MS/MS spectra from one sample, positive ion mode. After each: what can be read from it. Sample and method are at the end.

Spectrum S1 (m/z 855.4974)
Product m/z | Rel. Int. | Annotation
169.134 | 0.055 | C9H17N2O+
195.113 | 0.029 | 
197.129 | 0.101 | C10H17N2O2+
199.108 | 0.021 | 
199.144 | 0.021 | 
263.139 | 0.234 | C14H19N2O3+
280.166 | 0.039 | 
296.197 | 0.112 | C15H26N3O3+
298.176 | 0.132 | C14H24N3O4+
360.192 | 1.000 | C19H26N3O4+
361.195 | 0.103 | 
367.271 | 0.022 | 
369.250 | 0.062 | 
379.234 | 0.051 | 
395.266 | 0.060 | 
397.245 | 0.329 | 
398.248 | 0.033 | 
459.261 | 0.028 | 
468.319 | 0.081 | 
478.303 | 0.112 | 
496.313 | 0.145 | 
497.317 | 0.021 | 
Result: Tentatively CC(C)C(NC(=O)C(NC(=O)C1CCCN1C(=O)C(N)C(C)O)C(C)C)C(=O)NC(C(=O)N1CCCC1C(=O)N1CCCC1C(=O)NC(Cc1ccccc1)C(=O)O)C(C)C or a related isomer (C43H66N8O10, [M+H]+). Retention time: 225 s.
Ranked candidates for C43H66N8O10 [M+H]+: CC(C)C(NC(=O)C(NC(=O)C1CCCN1C(=O)C(N)C(C)O)C(C)C)C(=O)NC(C(=O)N1CCCC1C(=O)N1CCCC1C(=O)NC(Cc1ccccc1)C(=O)O)C(C)C 0.63; something else 0.37

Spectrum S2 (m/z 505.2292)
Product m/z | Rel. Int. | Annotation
102.055 | 0.201 | C4H8NO2+
110.071 | 0.029 | 
116.071 | 0.021 | 
120.081 | 0.283 | 
129.102 | 0.045 | 
132.081 | 0.021 | 
136.076 | 0.065 | C8H10NO+
141.102 | 0.034 | 
166.086 | 0.115 | C9H12NO2+
183.149 | 0.027 | 
211.108 | 0.358 | C10H15N2O3+
229.155 | 1.000 | C11H21N2O3+
230.159 | 0.077 | 
231.113 | 0.028 | 
249.160 | 0.091 | C14H21N2O2+
263.140 | 0.021 | 
277.118 | 0.032 | 
295.145 | 0.032 | 
340.151 | 0.022 | 
461.287 | 0.027 | 
Result: Best ion formula, uncertain: C24H33N4O8+. Retention time: 209 s.

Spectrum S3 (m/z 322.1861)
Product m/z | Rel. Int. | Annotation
109.101 | 0.030 | 
111.080 | 0.052 | C7H11O+
115.075 | 0.032 | 
120.081 | 0.108 | 
123.081 | 0.062 | C8H11O+ loss of C6H17NO6
132.102 | 0.036 | 
134.849 | 0.021 | 
146.060 | 0.024 | 
155.106 | 0.021 | 
157.050 | 1.000 | C7H9O4+ loss of C7H19NO3
158.054 | 0.028 | 
162.091 | 0.035 | 
203.092 | 0.286 | C9H15O5+ loss of C5H13NO2
209.079 | 0.027 | 
263.127 | 0.028 | 
276.123 | 0.027 | 
277.130 | 0.031 | 
293.280 | 0.023 | 
Result: Ion C14H28NO7+, likely [M+NH4]+ of C14H24O7; structure open. Retention time: 256 s.

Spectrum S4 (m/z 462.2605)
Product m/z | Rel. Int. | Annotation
112.112 | 0.297 | C7H14N+
120.081 | 1.000 | 
121.084 | 0.046 | 
123.081 | 0.026 | 
132.102 | 0.023 | 
144.081 | 0.024 | 
146.097 | 0.076 | C10H12N+
156.102 | 0.087 | C8H14NO2+
188.144 | 0.024 | 
190.086 | 0.221 | C11H12NO2+
218.082 | 0.035 | 
231.186 | 0.020 | 
259.181 | 0.452 | C16H23N2O+
260.184 | 0.052 | 
271.202 | 0.052 | C14H27N2O3+ loss of C10H9NO3
275.176 | 0.022 | 
287.176 | 0.059 | C17H23N2O2+ loss of C7H13NO4
303.171 | 0.841 | C17H23N2O3+ loss of C7H13NO3
304.174 | 0.088 | 
331.166 | 0.046 | C18H23N2O4+ loss of C6H13NO2
Result: Ion C24H36N3O6+, likely [M+H]+ of C24H35N3O6; structure open. Likely class: Carboxylic acids and derivatives. Retention time: 298 s.

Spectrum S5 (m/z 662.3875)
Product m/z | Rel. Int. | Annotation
211.145 | 0.024 | 
229.155 | 0.087 | C11H21N2O3+
234.124 | 0.403 | C12H16N3O2+
235.128 | 0.023 | 
249.171 | 0.300 | C13H21N4O+
277.166 | 1.000 | C14H21N4O2+
278.170 | 0.072 | 
342.239 | 0.057 | C17H32N3O4+
362.255 | 0.069 | C19H32N5O2+
390.251 | 0.372 | C20H32N5O3+
391.254 | 0.037 | 
Result: Best ion formula, uncertain: C32H52N7O8+. Another ion of the same compound would help confirm this. Retention time: 232 s.

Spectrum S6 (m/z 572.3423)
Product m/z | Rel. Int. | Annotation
120.081 | 0.107 | 
126.055 | 0.046 | C6H8NO2+
129.102 | 0.045 | 
132.102 | 0.036 | 
159.092 | 0.026 | 
169.134 | 0.500 | C9H17N2O+
170.137 | 0.034 | 
185.165 | 0.044 | C10H21N2O+
195.113 | 0.028 | 
197.129 | 0.411 | C10H17N2O2+
201.124 | 0.034 | 
213.160 | 0.078 | C11H21N2O2+
217.134 | 0.134 | C13H17N2O+
229.119 | 0.128 | C10H17N2O4+
245.129 | 0.197 | C14H17N2O2+
245.187 | 0.036 | 
263.140 | 0.029 | 
279.171 | 0.097 | C15H23N2O3+
294.182 | 0.049 | C15H24N3O3+
328.187 | 0.158 | C15H26N3O5+
342.183 | 0.045 | 
360.193 | 0.051 | C19H26N3O4+
376.224 | 0.234 | C20H30N3O4+ loss of C10H16N2O2
413.255 | 0.036 | 
441.249 | 0.038 | 
473.277 | 1.000 | C25H37N4O5+ loss of C5H9NO
474.280 | 0.178 | 
572.345 | 0.055 | precursor
Result: Tentatively CC(C)CC(NC(=O)C(Cc1ccccc1)NC(=O)C1CCCN1C(=O)C1CCCN1C(=O)C(N)C(C)C)C(=O)O or a related isomer (C30H45N5O6, [M+H]+). Retention time: 219 s.
Ranked candidates for C30H45N5O6 [M+H]+: CC(C)CC(NC(=O)C(Cc1ccccc1)NC(=O)C1CCCN1C(=O)C1CCCN1C(=O)C(N)C(C)C)C(=O)O 0.30; CCC(C)C(NC(=O)C(Cc1ccccc1)NC(=O)C1CCCN1C(=O)C1CCCN1C(=O)C(N)C(C)C)C(=O)O (in silico) 0.03; something else 0.67

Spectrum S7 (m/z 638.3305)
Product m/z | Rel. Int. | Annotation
120.081 | 0.049 | 
140.082 | 0.027 | 
141.102 | 0.107 | C7H13N2O+
166.098 | 0.026 | 
183.124 | 0.171 | C8H15N4O+
242.129 | 0.029 | 
243.113 | 0.035 | 
243.149 | 0.040 | C15H19N2O+
265.155 | 0.052 | C14H21N2O3+
270.124 | 0.080 | C15H16N3O2+
285.171 | 0.099 | C16H21N4O+
302.115 | 0.028 | 
313.167 | 0.093 | C17H21N4O2+
329.161 | 0.046 | C17H21N4O3+
330.194 | 0.037 | 
346.188 | 0.143 | C17H24N5O3+
432.240 | 0.080 | 
449.267 | 0.025 | 
460.236 | 0.044 | C26H30N5O3+ loss of C6H14N2O4
477.261 | 0.024 | 
495.272 | 0.322 | C26H35N6O4+ loss of C6H9NO3
496.276 | 0.053 | 
535.292 | 0.039 | 
539.260 | 0.030 | 
577.314 | 0.074 | C31H41N6O5+ loss of CH3NO2
594.341 | 1.000 | C31H44N7O5+ loss of CO2
595.344 | 0.290 | 
638.331 | 0.283 | precursor
Result: Best ion formula, uncertain: C32H44N7O7+. Retention time: 235 s.

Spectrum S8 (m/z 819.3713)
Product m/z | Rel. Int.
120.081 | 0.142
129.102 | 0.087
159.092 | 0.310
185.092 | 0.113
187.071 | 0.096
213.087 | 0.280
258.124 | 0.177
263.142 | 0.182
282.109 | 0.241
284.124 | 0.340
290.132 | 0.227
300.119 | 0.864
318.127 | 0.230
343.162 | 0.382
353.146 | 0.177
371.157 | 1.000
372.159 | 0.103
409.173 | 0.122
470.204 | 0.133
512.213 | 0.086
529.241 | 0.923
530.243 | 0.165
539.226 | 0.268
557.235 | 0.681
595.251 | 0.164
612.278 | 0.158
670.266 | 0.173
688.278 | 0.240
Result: Fragments with one fitting formula: 159.092 C10H11N2+. Commonly read as 159.092 (tryptophan immonium), though other structures fit. No formula scored well. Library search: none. Retention time: 230 s.

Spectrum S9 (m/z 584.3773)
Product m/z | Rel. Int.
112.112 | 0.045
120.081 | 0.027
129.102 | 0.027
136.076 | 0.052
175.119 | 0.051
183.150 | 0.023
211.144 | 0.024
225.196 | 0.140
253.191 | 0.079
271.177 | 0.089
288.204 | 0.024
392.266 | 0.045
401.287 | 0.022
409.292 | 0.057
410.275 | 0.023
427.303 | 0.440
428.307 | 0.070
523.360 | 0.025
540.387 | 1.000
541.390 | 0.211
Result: Mass differences fit CO2 to 540.387. Fragments with one fitting formula: 136.076 C8H10NO+. No formula scored well. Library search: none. Retention time: 224 s.

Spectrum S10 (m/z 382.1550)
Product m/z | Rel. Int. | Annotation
182.050 | 0.135 | C6H8N5S+
194.050 | 0.112 | C7H8N5S+ loss of C9H16O4
250.112 | 1.000 | C11H16N5S+ loss of C5H8O4
251.116 | 0.061 | 
337.155 | 0.028 | 
382.155 | 0.432 | precursor
Result: [M+H]+ of C16H23N5O4S, probably CSc1nc(NCC=C(C)C)c2ncn(C3OC(CO)C(O)C3O)c2n1. Retention time: 284 s.
Ranked candidates for C16H23N5O4S [M+H]+: CSc1nc(NCC=C(C)C)c2ncn(C3OC(CO)C(O)C3O)c2n1 0.74; something else 0.26

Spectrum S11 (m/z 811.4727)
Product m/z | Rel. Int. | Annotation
155.082 | 0.031 | 
169.134 | 0.055 | C9H17N2O+
195.113 | 0.031 | 
197.129 | 0.061 | C10H17N2O2+
226.155 | 0.035 | 
254.150 | 0.091 | C12H20N3O3+
263.139 | 0.236 | C14H19N2O3+
296.197 | 0.022 | 
308.197 | 0.041 | C16H26N3O3+
325.224 | 0.124 | C16H29N4O3+
353.219 | 0.195 | 
360.192 | 1.000 | 
361.196 | 0.097 | 
379.271 | 0.024 | 
407.266 | 0.071 | 
424.292 | 0.137 | 
450.272 | 0.022 | 
452.287 | 0.100 | 
459.261 | 0.020 | 
Result: Best ion formula, uncertain: C41H63N8O9+. Retention time: 223 s.

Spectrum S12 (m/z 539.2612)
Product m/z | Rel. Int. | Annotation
102.055 | 0.078 | C4H8NO2+
110.071 | 0.163 | C5H8N3+
116.071 | 0.109 | C5H10NO2+
120.081 | 0.485 | 
129.102 | 0.144 | 
130.065 | 0.120 | C9H8N+
130.086 | 0.095 | C6H12NO2+
132.102 | 0.081 | C6H14NO2+
136.076 | 0.104 | C8H10NO+
141.102 | 0.184 | C7H13N2O+
147.113 | 0.072 | C6H15N2O2+
166.087 | 0.109 | C9H12NO2+
183.125 | 0.230 | C8H15N4O+
199.144 | 0.131 | C10H19N2O2+
215.118 | 0.111 | C13H15N2O+
227.139 | 0.091 | C11H19N2O3+
229.155 | 0.141 | C11H21N2O3+
243.113 | 0.082 | C14H15N2O2+
285.171 | 0.124 | C16H21N4O+
313.167 | 0.104 | C19H23NO3+•
339.171 | 0.073 | C20H23N2O3+
348.204 | 0.271 | C17H26N5O3+ loss of C10H9NO3
436.223 | 0.098 | C25H30N3O4+ loss of C2H5N3O2
478.245 | 0.147 | C26H32N5O4+ loss of CH3NO2
494.264 | 0.091 | 
495.272 | 1.000 | C26H35N6O4+ loss of CO2
496.275 | 0.095 | 
539.256 | 0.266 | precursor
Result: Ion C27H35N6O6+, likely [M+H]+ of C27H34N6O6; structure open. This scan alone may not settle the call. Retention time: 222 s.

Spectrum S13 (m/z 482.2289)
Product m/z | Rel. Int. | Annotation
101.060 | 0.020 | 
115.075 | 0.030 | 
120.081 | 1.000 | 
121.084 | 0.046 | 
123.080 | 0.023 | 
131.070 | 0.021 | 
144.081 | 0.038 | 
146.097 | 0.251 | C10H12N+
190.086 | 0.180 | C11H12NO2+
222.128 | 0.025 | 
265.155 | 0.024 | 
291.171 | 0.043 | C16H23N2O3+ loss of C10H9NO3
293.165 | 0.267 | C19H21N2O+ loss of C7H11NO5
294.168 | 0.041 | 
337.155 | 0.358 | C20H21N2O3+ loss of C6H11NO3
338.159 | 0.046 | 
Result: Ion C26H32N3O6+, likely [M+H]+ of C26H31N3O6; structure open. Retention time: 300 s.

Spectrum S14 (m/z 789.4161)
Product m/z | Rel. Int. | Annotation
120.081 | 0.390 | 
141.102 | 0.310 | C7H13N2O+
169.097 | 0.301 | C8H13N2O2+
217.134 | 0.243 | C13H17N2O+
245.129 | 0.183 | C14H17N2O2+
286.140 | 0.353 | C12H20N3O5+
316.166 | 0.198 | C17H22N3O3+
320.125 | 0.093 | C15H18N3O5+
360.156 | 0.480 | C18H22N3O5+
399.224 | 0.171 | 
405.214 | 0.168 | 
417.177 | 0.316 | 
431.193 | 0.405 | 
459.224 | 0.098 | 
488.215 | 0.277 | C23H30N5O7+
502.266 | 0.252 | 
530.262 | 0.183 | 
555.293 | 0.225 | 
556.278 | 0.116 | 
573.304 | 1.000 | 
574.308 | 0.175 | 
583.288 | 0.243 | 
601.299 | 0.400 | C29H41N6O8+ loss of C8H16N2O3
602.301 | 0.106 | 
686.389 | 0.183 | 
714.381 | 0.146 | C35H52N7O9+ loss of C2H5NO2
718.380 | 0.138 | 
789.414 | 0.418 | precursor
Result: Best ion formula, uncertain: C37H57N8O11+. Retention time: 217 s.

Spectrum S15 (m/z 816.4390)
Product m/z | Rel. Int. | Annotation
183.113 | 0.287 | C9H15N2O2+
185.165 | 0.705 | C10H21N2O+
199.072 | 0.378 | C8H11N2O4+
201.124 | 0.846 | C9H17N2O3+
213.160 | 0.479 | C11H21N2O2+
217.082 | 0.433 | C8H13N2O5+
229.119 | 0.660 | C10H17N2O4+
245.077 | 0.712 | C9H13N2O6+
312.156 | 0.199 | C14H22N3O5+
313.140 | 0.230 | 
328.187 | 0.470 | C15H26N3O5+
340.151 | 0.175 | C15H22N3O6+
344.145 | 0.301 | C14H22N3O7+
358.160 | 0.337 | 
360.104 | 0.385 | 
360.213 | 0.324 | C16H30N3O6+
427.183 | 0.294 | C18H27N4O8+
429.234 | 0.172 | 
439.219 | 0.190 | 
445.193 | 0.533 | 
455.178 | 0.282 | 
457.227 | 0.222 | 
473.189 | 1.000 | 
474.191 | 0.225 | 
489.256 | 0.183 | 
554.246 | 0.199 | 
572.257 | 0.286 | C24H38N5O11+
586.273 | 0.295 | C25H40N5O11+
Result: Ion C36H62N7O14+, likely [M+H]+ of C36H61N7O14; structure open. Retention time: 209 s.

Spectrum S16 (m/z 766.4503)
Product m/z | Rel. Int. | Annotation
126.055 | 0.021 | 
136.076 | 0.022 | 
166.087 | 0.023 | 
181.134 | 0.027 | 
195.113 | 0.025 | 
197.129 | 0.027 | 
209.129 | 0.109 | C11H17N2O2+
263.139 | 0.309 | C14H19N2O3+
308.197 | 0.157 | C16H26N3O3+
360.192 | 1.000 | C19H26N3O4+
361.195 | 0.099 | 
379.271 | 0.032 | 
407.266 | 0.036 | 
Result: Ion C40H60N7O8+, likely [M+H]+ of C40H59N7O8; structure open. Retention time: 237 s.

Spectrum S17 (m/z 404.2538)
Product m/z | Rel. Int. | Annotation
120.081 | 0.097 | 
132.081 | 0.182 | C9H10N+
134.097 | 0.308 | C9H12N+
188.143 | 0.053 | C13H18N+
189.103 | 0.051 | C11H13N2O+
201.123 | 0.056 | C9H17N2O3+
217.170 | 0.603 | C14H21N2+ loss of C8H13NO4
218.174 | 0.038 | 
245.165 | 1.000 | C15H21N2O+ loss of C7H13NO3
246.169 | 0.084 | 
257.186 | 0.092 | C13H25N2O3+ loss of C9H9NO
273.160 | 0.182 | C16H21N2O2+ loss of C6H13NO2
Result: Ion C22H34N3O4+, likely [M+H]+ of C22H33N3O4; structure open. Likely class: Carboxylic acids and derivatives. Retention time: 271 s.

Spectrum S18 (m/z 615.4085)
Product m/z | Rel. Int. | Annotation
110.071 | 0.109 | C5H8N3+
120.081 | 0.219 | 
129.102 | 0.143 | 
132.102 | 0.099 | C6H14NO2+
136.076 | 0.116 | C8H10NO+
157.134 | 0.168 | C8H17N2O+
159.113 | 0.242 | C7H15N2O2+
185.129 | 0.648 | C9H17N2O2+
187.108 | 0.482 | C8H15N2O3+
201.124 | 0.159 | C9H17N2O3+
215.139 | 0.103 | C10H19N2O3+
231.171 | 0.173 | C11H23N2O3+
239.175 | 0.089 | C13H23N2O2+
243.134 | 0.234 | C11H19N2O4+
253.191 | 0.122 | C14H25N2O2+
254.150 | 0.249 | C12H20N3O3+
272.161 | 0.156 | C12H22N3O4+
282.182 | 0.584 | C14H24N3O3+
298.213 | 0.260 | C15H28N3O3+
300.192 | 0.160 | C14H26N3O4+
352.260 | 0.081 | C19H34N3O3+
353.219 | 1.000 | C17H29N4O4+
354.222 | 0.106 | 
367.234 | 0.495 | C18H31N4O4+
371.229 | 0.203 | C17H31N4O5+
385.245 | 0.164 | C18H33N4O5+
438.307 | 0.091 | 
466.302 | 0.163 | C23H40N5O5+ loss of C6H15NO3
Result: Best ion formula, uncertain: C29H55N6O8+. Retention time: 224 s.

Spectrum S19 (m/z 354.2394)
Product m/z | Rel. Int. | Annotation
120.081 | 0.207 | 
123.080 | 0.093 | C8H11O+
128.071 | 0.319 | C6H10NO2+
129.102 | 0.086 | 
130.065 | 0.078 | C9H8N+
130.086 | 0.125 | C6H12NO2+
132.102 | 0.093 | C6H14NO2+
164.107 | 0.136 | C10H14NO+ loss of C8H18N2O3
166.087 | 0.112 | C9H12NO2+ loss of C9H20N2O2
167.155 | 0.697 | C10H19N2+ loss of C8H13NO4
177.103 | 0.138 | C10H13N2O+ loss of C8H19NO3
179.118 | 0.098 | C10H15N2O+ loss of C8H17NO3
195.113 | 0.087 | C10H15N2O2+ loss of C8H17NO2
195.149 | 0.722 | C11H19N2O+ loss of C7H13NO3
196.153 | 0.059 | 
208.058 | 0.101 | 
210.113 | 0.075 | C11H16NO3+ loss of C7H16N2O
223.108 | 0.207 | C11H15N2O3+ loss of C7H17NO
223.144 | 1.000 | C12H19N2O2+ loss of C6H13NO2
224.148 | 0.088 | 
225.124 | 0.096 | C11H17N2O3+ loss of C7H15NO
257.186 | 0.395 | C13H25N2O3+ loss of C5H7NO
291.171 | 0.190 | C16H23N2O3+ loss of C2H9NO
292.108 | 0.128 | 
308.900 | 0.160 | 
309.181 | 0.087 | C16H25N2O4+ loss of C2H7N
338.111 | 0.059 | 
354.240 | 0.601 | precursor
Result: Ion C18H32N3O4+, likely [M+H]+ of C18H31N3O4; structure open. Retention time: 222 s.

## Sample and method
Organism: Bacillus sp. BK100
Mass spectrometer: Q Exactive
Extract: methanol-water (1:1)
Medium: R2A
Material: culture supernatant
Strain: Bacillus sp. BK100
Method: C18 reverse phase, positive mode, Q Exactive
Study: Populus trees 153 microbial isolates
Repository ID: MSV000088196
